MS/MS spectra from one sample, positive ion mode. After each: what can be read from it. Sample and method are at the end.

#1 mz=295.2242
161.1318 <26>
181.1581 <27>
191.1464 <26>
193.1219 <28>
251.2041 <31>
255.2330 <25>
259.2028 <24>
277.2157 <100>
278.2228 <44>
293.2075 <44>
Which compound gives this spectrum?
The ion is C18H31O3+. This scan alone may not settle the call. Retention 6.0 min.

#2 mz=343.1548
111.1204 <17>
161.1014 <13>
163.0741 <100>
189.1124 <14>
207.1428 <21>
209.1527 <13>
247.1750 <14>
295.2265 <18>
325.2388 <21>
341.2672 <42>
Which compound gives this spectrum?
The ion is C20H23O5+. This scan alone may not settle the call. Much of the strong signal is not assigned to this ion. Retention 6.0 min.

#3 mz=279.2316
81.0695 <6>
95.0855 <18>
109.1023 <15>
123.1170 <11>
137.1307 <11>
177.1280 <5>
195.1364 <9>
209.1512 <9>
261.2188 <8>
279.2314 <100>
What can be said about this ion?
The ion is C18H31O2+. This scan alone may not settle the call. Retention 6.0 min.

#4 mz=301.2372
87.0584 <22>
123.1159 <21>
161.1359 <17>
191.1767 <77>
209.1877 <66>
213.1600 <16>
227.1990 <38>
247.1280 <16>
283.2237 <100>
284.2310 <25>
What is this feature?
The ion is C17H33O4+. Much of the strong signal is not assigned to this ion. Retention 6.0 min.

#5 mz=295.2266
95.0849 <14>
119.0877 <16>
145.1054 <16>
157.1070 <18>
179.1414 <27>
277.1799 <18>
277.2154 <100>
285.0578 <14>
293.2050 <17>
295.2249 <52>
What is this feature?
The ion is C18H31O3+. Retention 6.0 min.

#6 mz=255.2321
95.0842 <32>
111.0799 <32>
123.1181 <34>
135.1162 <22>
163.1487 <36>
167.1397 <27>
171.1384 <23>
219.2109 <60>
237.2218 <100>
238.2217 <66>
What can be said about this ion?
The ion is C16H31O2+. Much of the strong signal is not assigned to this ion. Retention 6.1 min.

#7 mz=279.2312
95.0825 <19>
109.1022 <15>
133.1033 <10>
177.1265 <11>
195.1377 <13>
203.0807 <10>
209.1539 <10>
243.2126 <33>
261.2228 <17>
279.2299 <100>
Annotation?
The ion is C18H31O2+. Retention 6.1 min.

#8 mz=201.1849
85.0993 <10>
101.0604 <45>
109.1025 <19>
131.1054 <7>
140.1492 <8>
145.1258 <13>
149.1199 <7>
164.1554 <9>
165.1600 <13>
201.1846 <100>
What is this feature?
Tentative composition C12H25O2+. Confidence 0.73. Retention 6.1 min.
Fragment ions: 101.0604: C5H9O2+; 109.1025: C8H13+ loss of C4H12O2; 201.1846: precursor
Chance of each structure for C12H24O2 [M+H]+: 0.28 Isobutyl octanoate, CCCCCCCC(=O)OCC(C)C; 0.10 Butyl octanoate, CCCCCCCC(=O)OCCCC; 0.62 other

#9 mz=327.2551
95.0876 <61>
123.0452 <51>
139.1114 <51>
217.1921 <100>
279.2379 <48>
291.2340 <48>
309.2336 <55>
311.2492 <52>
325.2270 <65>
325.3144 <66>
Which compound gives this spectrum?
Losses from the precursor: 2 H2O to 291.2340. Fragments with one fitting formula: 123.0452 C7H7O2+. Retention 6.1 min.

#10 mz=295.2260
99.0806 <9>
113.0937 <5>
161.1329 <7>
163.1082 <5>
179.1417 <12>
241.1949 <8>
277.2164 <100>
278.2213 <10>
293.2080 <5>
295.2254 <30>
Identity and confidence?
Ion C18H31O3+, likely [M+H]+ of C18H30O3; structure open. Confidence 0.90. Retention 6.1 min.
Fragment ions: 99.0806: C6H11O+; 161.1329: C12H17+; 241.1949: C18H25+ loss of 3 H2O; 277.2164: C18H29O2+ loss of H2O; 295.2254: precursor

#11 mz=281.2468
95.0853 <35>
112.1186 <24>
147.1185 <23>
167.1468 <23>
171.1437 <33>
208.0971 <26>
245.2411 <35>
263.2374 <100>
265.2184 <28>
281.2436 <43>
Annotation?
The ion is C18H33O2+. Much of the strong signal is not assigned to this ion. Retention 6.1 min.

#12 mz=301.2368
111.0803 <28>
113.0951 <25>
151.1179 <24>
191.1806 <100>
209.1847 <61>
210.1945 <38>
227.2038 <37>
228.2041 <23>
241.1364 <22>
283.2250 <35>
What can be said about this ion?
Ion C17H33O4+, likely [M+H]+ of C17H32O4; structure open. Much of the strong signal is not assigned to this ion. Retention 6.1 min.

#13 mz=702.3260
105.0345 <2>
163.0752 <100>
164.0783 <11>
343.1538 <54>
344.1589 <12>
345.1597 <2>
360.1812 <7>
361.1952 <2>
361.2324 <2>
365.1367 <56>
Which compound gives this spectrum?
Tentatively Di(propylene glycol) dibenzoate, CC(COCC(C)OC(=O)c1ccccc1)OC(=O)c1ccccc1 or a related isomer (C20H22O5, [2M+NH4]+). This ion alone may not settle the call. Confidence 0.66. Retention 6.2 min.
Fragment ions: 163.0752: C10H11O2+; 343.1538: C20H23O5+; 360.1812: C20H26NO5+; 365.1367: C22H21O5+

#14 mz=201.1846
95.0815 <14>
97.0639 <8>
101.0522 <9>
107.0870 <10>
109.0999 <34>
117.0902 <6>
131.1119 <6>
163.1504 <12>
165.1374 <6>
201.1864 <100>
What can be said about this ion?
Ion C12H25O2+, likely [M+H]+ of C12H24O2; structure open. Retention 6.2 min.

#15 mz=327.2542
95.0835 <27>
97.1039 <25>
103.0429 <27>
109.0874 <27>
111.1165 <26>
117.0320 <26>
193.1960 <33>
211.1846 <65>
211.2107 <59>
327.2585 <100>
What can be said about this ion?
Fragments with one fitting formula: 111.1165 C8H15+. Retention 6.2 min.

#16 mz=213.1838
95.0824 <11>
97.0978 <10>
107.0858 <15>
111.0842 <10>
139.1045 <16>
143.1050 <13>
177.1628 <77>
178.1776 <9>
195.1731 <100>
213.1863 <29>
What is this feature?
Likely delta-Tridecalactone, CCCCCCCCC1CCCC(=O)O1 or a close isomer (C13H24O2, [M+H]+). Class: Lactones. This scan alone may not settle the call. Confidence 0.77. Retention 6.2 min.
Fragment ions: 107.0858: C8H11+; 177.1628: C13H21+ loss of 2 H2O; 195.1731: C13H23O+ loss of H2O; 213.1863: precursor
Chance of each structure for C13H24O2 [M+H]+: 0.40 delta-Tridecalactone, CCCCCCCCC1CCCC(=O)O1; 0.04 6-heptyl-5-methyloxan-2-one, CCCCCCCC1OC(=O)CCC1C; 0.03 8-hexyloxocan-2-one, CCCCCCC1CCCCCC(=O)O1; 0.53 other

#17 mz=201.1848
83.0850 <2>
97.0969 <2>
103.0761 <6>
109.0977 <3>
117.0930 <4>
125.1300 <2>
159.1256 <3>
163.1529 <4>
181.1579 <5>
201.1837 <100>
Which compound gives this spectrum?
The ion is C12H25O2+. Retention 6.2 min.

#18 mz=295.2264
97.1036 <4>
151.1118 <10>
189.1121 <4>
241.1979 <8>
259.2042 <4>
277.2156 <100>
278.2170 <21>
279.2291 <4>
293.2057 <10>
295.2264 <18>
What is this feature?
Ion C18H31O3+, likely [M+H]+ of C18H30O3; structure open. Confidence 0.84. Retention 6.2 min.
Fragment ions: 151.1118: C10H15O+; 259.2042: C18H27O+ loss of 2 H2O; 277.2156: C18H29O2+ loss of H2O; 295.2264: precursor

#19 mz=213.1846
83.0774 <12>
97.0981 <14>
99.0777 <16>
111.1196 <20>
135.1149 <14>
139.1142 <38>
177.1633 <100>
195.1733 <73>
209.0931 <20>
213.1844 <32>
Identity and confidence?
Tentatively delta-Tridecalactone, CCCCCCCCC1CCCC(=O)O1 or a related isomer (C13H24O2, [M+H]+). Confidence 0.53. Retention 6.2 min.
Fragment ions: 177.1633: C13H21+ loss of 2 H2O; 195.1733: C13H23O+ loss of H2O; 213.1844: precursor
Chance of each structure for C13H24O2 [M+H]+: 0.29 delta-Tridecalactone, CCCCCCCCC1CCCC(=O)O1; 0.06 6-Hydroxydihydrotheaspirane, CC1CCC2(O1)C(C)(C)CCCC2(C)O; 0.05 5-(5-methyloctyl)oxolan-2-one, CCCC(C)CCCCC1CCC(=O)O1; 0.04 8-hexyloxocan-2-one, CCCCCCC1CCCCCC(=O)O1; 0.56 other

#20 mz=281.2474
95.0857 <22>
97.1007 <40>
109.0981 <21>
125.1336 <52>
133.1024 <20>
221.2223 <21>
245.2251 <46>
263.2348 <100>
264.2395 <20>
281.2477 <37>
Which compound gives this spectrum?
The ion is C18H33O2+. Retention 6.3 min.

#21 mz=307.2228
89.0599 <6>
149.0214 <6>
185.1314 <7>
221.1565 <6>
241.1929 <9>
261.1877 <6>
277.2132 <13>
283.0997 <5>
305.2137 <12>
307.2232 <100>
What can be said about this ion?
The ion is C17H32NaO3+. This ion alone may not settle the call. Retention 6.3 min.

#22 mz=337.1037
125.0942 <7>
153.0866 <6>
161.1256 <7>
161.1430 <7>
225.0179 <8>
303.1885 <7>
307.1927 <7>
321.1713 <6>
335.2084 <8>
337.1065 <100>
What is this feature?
The ion is C18H18NaO5+. This ion alone may not settle the call. Retention 6.3 min.

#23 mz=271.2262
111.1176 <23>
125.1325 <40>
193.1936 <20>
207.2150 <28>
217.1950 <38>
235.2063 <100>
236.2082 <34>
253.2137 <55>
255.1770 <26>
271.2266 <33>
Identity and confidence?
Ion C16H31O3+, likely [M+H]+ of C16H30O3; structure open. Retention 6.3 min.

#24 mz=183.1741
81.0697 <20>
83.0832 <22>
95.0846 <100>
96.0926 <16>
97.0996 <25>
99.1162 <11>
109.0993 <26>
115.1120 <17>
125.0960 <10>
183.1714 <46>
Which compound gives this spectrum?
Ion C12H23O+, likely [M+H-H2O]+ of C12H24O2; structure open. This scan alone may not settle the call. Confidence 0.79. Retention 6.3 min.
Fragment ions: 81.0697: C6H9+; 95.0846: C7H11+ loss of C5H12O; 99.1162: C7H15+ loss of C5H8O; 115.1120: C7H15O+ loss of C5H8; 125.0960: C8H13O+ loss of C4H10
Chance of each structure for C12H24O2 [M+H-H2O]+: 0.23 Dodecanoic acid, CCCCCCCCCCCC(=O)O; 0.77 other

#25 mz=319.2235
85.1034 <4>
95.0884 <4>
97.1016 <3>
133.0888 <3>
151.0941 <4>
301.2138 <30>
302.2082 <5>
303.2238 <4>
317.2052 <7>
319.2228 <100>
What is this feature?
Losses from the precursor: H2O to 301.2138. Fragments with one fitting formula: 97.1016 C7H13+. Candidate ion formulas, none certain: C15H31N2O5+, score 0.40. Retention 6.4 min.

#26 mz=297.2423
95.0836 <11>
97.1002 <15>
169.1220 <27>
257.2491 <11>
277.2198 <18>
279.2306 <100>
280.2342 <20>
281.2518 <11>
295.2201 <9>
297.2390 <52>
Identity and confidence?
Candidate ion formulas, none certain: C18H33O3+, score 0.95. Top candidate: [M+H]+ of C18H32O3. Under C18H33O3+: fragments: 279.2306 C18H31O2+, 169.1220 C10H17O2+, 97.1002 C7H13+. Retention 6.4 min.

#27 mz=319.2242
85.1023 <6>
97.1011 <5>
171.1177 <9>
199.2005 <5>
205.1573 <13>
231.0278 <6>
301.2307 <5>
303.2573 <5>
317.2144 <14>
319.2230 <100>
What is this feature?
Tentative composition C18H32NaO3+. This scan alone may not settle the call. Retention 6.4 min.

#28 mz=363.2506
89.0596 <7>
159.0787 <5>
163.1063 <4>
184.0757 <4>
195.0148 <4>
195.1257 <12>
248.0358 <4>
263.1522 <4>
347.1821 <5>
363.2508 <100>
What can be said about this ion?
Fragments with one fitting formula: 89.0596 C4H9O2+. Possible markers: 89.0596 (polyethylene glycol unit). Retention 6.4 min.

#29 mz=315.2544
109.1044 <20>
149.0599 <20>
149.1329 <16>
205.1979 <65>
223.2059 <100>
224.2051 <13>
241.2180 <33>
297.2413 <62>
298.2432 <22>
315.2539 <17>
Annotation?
A weak lead: MG 15:1, C18H34O4, [M+H]+. This scan alone may not settle the call. Confidence 0.53. Retention 6.4 min.
Fragment ions: 149.1329: C11H17+; 223.2059: C15H27O+ loss of C3H8O3; 241.2180: C15H29O2+ loss of C3H6O2; 297.2413: C18H33O3+ loss of H2O; 315.2539: precursor

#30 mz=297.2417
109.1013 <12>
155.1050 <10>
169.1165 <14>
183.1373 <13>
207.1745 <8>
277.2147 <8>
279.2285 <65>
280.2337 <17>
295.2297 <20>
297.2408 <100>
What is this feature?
The ion is C18H33O3+. Retention 6.4 min.

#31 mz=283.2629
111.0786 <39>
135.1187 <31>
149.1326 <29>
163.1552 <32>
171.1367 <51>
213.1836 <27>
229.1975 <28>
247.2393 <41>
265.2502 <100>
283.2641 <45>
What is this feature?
The ion is C18H35O2+. This scan alone may not settle the call. Retention 6.4 min.

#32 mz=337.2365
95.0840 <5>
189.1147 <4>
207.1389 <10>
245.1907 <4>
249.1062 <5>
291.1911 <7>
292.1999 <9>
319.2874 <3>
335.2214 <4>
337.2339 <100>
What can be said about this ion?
The ion is C18H34NaO4+. This ion alone may not settle the call. Retention 6.4 min.

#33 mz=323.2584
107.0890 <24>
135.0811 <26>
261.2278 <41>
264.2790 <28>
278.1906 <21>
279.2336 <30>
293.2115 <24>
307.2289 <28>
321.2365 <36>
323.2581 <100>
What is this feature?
Tentative composition C20H35O3+. Retention 6.4 min.

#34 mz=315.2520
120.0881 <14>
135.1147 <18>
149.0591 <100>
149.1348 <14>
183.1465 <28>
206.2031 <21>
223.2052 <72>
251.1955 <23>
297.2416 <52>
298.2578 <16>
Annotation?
The ion is C18H35O4+. Retention 6.4 min.

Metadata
Source: Homo sapiens
Acquired on: maXis
Study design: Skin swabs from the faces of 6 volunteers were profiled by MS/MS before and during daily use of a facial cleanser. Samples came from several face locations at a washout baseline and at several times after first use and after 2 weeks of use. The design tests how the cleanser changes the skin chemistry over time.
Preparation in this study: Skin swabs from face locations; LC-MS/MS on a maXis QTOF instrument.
Material: facial skin swab
Treatment: Colgate facial cleanser
Time: day 1, 8 hours after first use
Data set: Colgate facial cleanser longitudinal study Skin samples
Keywords: Facial cleanser, skin, temporal
Accession: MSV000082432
